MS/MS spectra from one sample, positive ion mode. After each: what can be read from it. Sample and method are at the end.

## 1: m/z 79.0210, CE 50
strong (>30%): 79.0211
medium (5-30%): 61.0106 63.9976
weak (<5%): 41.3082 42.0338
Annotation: [M+H]+ of C2H6OS, probably Dimethyl sulfoxide, C[S+](C)[O-]. RT 4.9 min.
Peak assignments: 61.0106 = C2H5S+ loss of H2O | 79.0211 = precursor
Possible structures for C2H6OS [M+H]+ (probability): 0.89 Dimethyl sulfoxide, C[S+](C)[O-] | 0.11 something else

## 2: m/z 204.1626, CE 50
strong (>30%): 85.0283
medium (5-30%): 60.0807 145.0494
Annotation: Not annotated. The spectrum may be mixed. RT 4.9 min.

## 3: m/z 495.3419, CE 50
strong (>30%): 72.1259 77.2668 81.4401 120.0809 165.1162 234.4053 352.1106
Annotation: Best ion formula, uncertain: C27H47N2O6+. A better scan would help confirm this. Much of the strong signal is not assigned to this ion. RT 4.9 min.

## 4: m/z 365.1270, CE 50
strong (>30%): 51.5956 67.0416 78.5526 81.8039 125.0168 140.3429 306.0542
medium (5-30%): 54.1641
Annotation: C16H21N4O4S+; most likely C16H20N4O4S as [M+H]+. No structure assigned. A better scan would help confirm this. RT 4.9 min.
Peak assignments: 125.0168 = C5H5N2S+ | 306.0542 = C13H12N3O4S+ loss of C3H9N
Possible structures for C16H20N4O4S [M+H]+ (probability): 0.22 Hydroxytorasemide, CC(C)NC(=O)NS(=O)(=O)c1cnccc1Nc1cccc(CO)c1 | 0.15 4'-hydroxy torasemide, Cc1cc(Nc2ccncc2S(=O)(=O)NC(=O)NC(C)C)ccc1O | 0.63 something else

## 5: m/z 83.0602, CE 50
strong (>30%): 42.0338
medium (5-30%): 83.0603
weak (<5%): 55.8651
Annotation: Composition C4H7N2+; not identified further. A better scan would help confirm this. RT 4.9 min.
Peak assignments: 42.0338 = C2H4N+ loss of C2H3N | 83.0603 = precursor

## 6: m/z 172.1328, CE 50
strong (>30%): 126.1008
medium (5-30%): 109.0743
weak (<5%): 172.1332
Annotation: Composition C9H18NO2+; not identified further. A better scan would help confirm this. Much of the strong signal is not assigned to this ion. The spectrum may be mixed. RT 4.9 min.

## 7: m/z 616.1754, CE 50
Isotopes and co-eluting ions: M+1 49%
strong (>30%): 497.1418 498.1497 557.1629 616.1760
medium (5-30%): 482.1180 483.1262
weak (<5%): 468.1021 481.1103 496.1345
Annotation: Tentative formulas, best first: C24H36NNaO14P+, score 0.35. RT 4.9 min.

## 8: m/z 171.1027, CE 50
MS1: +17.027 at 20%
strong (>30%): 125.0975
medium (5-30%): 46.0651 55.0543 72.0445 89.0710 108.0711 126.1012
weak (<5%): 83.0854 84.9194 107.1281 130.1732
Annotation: Precursor loses CH2O2 to 125.0975. Fragments with one fitting formula: 55.0543 C4H7+. RT 4.9 min.

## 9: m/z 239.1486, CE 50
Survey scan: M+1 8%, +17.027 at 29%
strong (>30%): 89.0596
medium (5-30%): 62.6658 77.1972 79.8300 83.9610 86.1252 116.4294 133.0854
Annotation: C10H23O6+; most likely C10H22O6 as [M+H]+. No structure assigned. RT 4.9 min.
Peak assignments: 89.0596 = C4H9O2+ loss of C6H14O4 | 133.0854 = C6H13O3+ loss of C4H10O3
Possible structures for C10H22O6 [M+H]+ (probability): 0.46 pentaethylene glycol, OCCOCCOCCOCCOCCO | 0.03 COCC(O)COCCOCCOCCO | 0.51 something else

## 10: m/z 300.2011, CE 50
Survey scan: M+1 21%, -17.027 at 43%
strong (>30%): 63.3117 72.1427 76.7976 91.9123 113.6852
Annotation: Composition C12H30NO7+; not identified further. A better scan would help confirm this. Much of the strong signal is not assigned to this ion. RT 4.9 min.

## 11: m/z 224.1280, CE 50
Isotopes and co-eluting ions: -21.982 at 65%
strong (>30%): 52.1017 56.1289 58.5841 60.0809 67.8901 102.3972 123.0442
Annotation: Composition C12H18NO3+; not identified further. Much of the strong signal is not assigned to this ion. RT 4.9 min.

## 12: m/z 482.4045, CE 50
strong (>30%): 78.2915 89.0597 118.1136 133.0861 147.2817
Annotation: C25H56NO7+; most likely C25H52O7 as [M+NH4]+. No structure assigned. A better scan would help confirm this. RT 4.9 min.
Possible structures for C25H52O7 [M+NH4]+ (probability): 0.23 CCCCCCCCCCCCCOCCOCCOCCOCCOCCOCCO | 0.04 CC(C)CCCCCCCCCCOCCOCCOCCOCCOCCOCCO | 0.73 something else

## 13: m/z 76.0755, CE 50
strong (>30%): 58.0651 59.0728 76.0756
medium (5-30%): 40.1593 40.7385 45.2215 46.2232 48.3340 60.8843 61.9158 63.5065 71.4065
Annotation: C3H10NO+; most likely C3H9NO as [M+H]+. No structure assigned. The spectrum may be mixed. RT 4.9 min.
Peak assignments: 58.0651 = C3H8N+ loss of H2O | 76.0756 = precursor
Possible structures (probability): 0.37 Trimethylamine N-oxide, C[N+](C)(C)[O-] as [M+H]+ | 0.06 Hydroxytrimethylaminium, C[N+](C)(C)O as [M]+ | 0.04 N-methylethanamine oxide, CC[NH+](C)[O-] as [M+H]+ | 0.53 something else

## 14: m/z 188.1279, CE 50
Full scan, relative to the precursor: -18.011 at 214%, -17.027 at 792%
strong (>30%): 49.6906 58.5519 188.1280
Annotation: Best ion formula, uncertain: C9H18NO3+. A better scan would help confirm this. Much of the strong signal is not assigned to this ion. RT 4.9 min.

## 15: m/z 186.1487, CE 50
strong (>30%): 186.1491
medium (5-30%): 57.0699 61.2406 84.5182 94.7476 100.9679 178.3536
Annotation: Best ion formula, uncertain: C10H20NO2+. The spectrum may be mixed. RT 4.9 min.

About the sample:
Source: Homo sapiens (uninfected)
MS platform: Thermo Orbitrap Exploris 240
Health: uninfected
Material: red blood cells
Dose: 41 µM
Time: 8 h
This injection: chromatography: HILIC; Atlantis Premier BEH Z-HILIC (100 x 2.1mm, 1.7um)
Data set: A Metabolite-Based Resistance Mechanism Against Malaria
